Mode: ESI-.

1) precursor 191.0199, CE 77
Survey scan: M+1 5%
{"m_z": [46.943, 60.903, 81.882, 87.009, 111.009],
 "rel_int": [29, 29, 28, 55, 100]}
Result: [M-H]- of C6H8O7; probably Citric acid, O=C(O)CC(O)(CC(=O)O)C(=O)O or a near isomer. Confidence 0.80. tR 16.4 min.
Annotated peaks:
  87.009 C3H3O3-
  111.009 C5H3O3- (loss of CH4O4)
Possible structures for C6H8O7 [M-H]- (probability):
  0.48 Citric acid, O=C(O)CC(O)(CC(=O)O)C(=O)O
  0.09 2-(dioxiran-3-ylmethyl)-2-hydroxybutanedioic acid, O=C(O)CC(O)(CC1OO1)C(=O)O
  0.04 4,5-dehydro-glucuronic acid, O=C(O)C1=C(O)C(O)C(O)C(O)O1
  0.39 something else

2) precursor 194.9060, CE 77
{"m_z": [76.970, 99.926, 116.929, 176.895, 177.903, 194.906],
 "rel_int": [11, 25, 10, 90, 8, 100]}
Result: Reads as inorganic or metal-containing ion. Confidence 0.80. tR 16.4 min.

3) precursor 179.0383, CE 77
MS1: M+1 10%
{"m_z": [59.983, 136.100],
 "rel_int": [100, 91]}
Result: Ion formula probably C6H11O4S-. A better scan would help confirm this. tR 16.4 min.

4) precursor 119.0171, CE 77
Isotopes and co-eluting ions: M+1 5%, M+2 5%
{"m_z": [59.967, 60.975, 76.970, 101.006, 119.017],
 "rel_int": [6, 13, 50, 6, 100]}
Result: Ion formula probably C4H7O2S-. Likely class: Sulfonyls. Confidence 0.51. tR 16.4 min.
Annotated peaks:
  60.975 CHOS- (loss of C3H6O)
  76.970 CHO2S- (loss of C3H6)
  101.006 C4H5OS- (loss of H2O)
  119.017 C4H7O2S- precursor

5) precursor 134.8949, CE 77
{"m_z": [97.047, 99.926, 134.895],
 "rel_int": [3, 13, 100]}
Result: Reads as inorganic or metal-containing ion. A better scan would help confirm this. Confidence 0.78. tR 16.4 min.

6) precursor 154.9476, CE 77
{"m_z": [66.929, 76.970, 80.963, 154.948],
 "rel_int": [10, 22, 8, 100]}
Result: Ion formula probably C2H3O4S2-. A better scan would help confirm this. Confidence 0.87. The spectrum may be mixed. tR 16.4 min.
Annotated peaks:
  76.970 CHO2S- (loss of CH2O2S)
  154.948 C2H3O4S2- precursor

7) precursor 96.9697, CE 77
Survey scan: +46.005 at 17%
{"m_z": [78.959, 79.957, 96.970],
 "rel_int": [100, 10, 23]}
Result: Ion formula probably CH2ClO3-. A better scan would help confirm this. Confidence 0.88. tR 16.4 min.
Annotated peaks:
  78.959 CClO2- (loss of H2O)
  96.970 CH2ClO3- precursor
Possible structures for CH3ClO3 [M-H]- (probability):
  0.21 chloromethanetriol, OC(O)(O)Cl
  0.79 something else

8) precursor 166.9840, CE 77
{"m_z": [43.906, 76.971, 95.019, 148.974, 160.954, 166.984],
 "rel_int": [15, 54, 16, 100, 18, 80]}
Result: Ion formula probably C4H7O3S2-. A better scan would help confirm this. Confidence 0.76. tR 16.4 min.
Annotated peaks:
  76.971 CHO2S- (loss of C3H6OS)
  148.974 C4H5O2S2- (loss of H2O)
  166.984 C4H7O3S2- precursor

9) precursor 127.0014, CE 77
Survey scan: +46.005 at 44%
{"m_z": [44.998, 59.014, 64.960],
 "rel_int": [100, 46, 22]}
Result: Likely salt cluster ion: C3H4O4Na-. A better scan would help confirm this. Confidence 0.95. tR 16.4 min.

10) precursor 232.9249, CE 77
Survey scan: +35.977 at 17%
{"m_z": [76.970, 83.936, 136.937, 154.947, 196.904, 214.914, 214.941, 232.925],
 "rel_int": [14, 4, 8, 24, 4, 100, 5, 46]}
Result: Reads as inorganic or metal-containing ion. Confidence 0.80. tR 16.4 min.

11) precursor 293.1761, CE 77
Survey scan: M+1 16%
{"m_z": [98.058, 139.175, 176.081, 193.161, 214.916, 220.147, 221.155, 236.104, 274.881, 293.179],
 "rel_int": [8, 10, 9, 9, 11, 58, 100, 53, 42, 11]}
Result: Composition C17H25O4-; not identified further. A better scan would help confirm this. Confidence 0.98. tR 16.4 min.
Annotated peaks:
  193.161 C13H21O-
  220.147 C14H20O2-•
  221.155 C14H21O2- (loss of C3H4O2)
  293.179 C17H25O4- precursor

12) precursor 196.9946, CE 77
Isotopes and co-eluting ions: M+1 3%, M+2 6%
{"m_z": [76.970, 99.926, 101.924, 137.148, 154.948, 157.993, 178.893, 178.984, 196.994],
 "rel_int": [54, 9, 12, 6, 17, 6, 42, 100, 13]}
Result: Reads as inorganic or metal-containing ion. Confidence 0.80. tR 16.4 min.

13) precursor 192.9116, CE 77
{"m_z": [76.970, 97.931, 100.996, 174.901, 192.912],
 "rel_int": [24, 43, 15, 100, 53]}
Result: Reads as inorganic or metal-containing ion. A better scan would help confirm this. Confidence 0.78. tR 16.4 min.

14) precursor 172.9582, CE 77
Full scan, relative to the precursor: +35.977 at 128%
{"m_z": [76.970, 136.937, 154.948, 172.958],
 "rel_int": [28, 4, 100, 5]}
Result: Ion formula probably C2H5O5S2-. A better scan would help confirm this. Confidence 0.88. tR 16.4 min.
Annotated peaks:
  76.970 CHO2S- (loss of CH4O3S)
  154.948 C2H3O4S2- (loss of H2O)
  172.958 C2H5O5S2- precursor

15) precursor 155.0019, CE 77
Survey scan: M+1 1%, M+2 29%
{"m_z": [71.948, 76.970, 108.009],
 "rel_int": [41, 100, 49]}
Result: Ion formula probably C3H7O5S-. Confidence 0.79. tR 16.4 min.
Annotated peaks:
  76.970 CHO2S- (loss of C2H6O3)
Possible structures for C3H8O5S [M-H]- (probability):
  0.14 methyl 2,2-dihydroxyethanesulfonate, COS(=O)(=O)CC(O)O
  0.03 2-hydroxypropan-2-yl hydrogen sulfate, CC(C)(O)OS(=O)(=O)O
  0.83 something else

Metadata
Source: Escherichia coli
MS platform: Thermo Orbitrap Exploris 240
This injection: strain: clinical isolate; time: 2 h; dose: 4x MIC; material: bacterial cell pellet
Project: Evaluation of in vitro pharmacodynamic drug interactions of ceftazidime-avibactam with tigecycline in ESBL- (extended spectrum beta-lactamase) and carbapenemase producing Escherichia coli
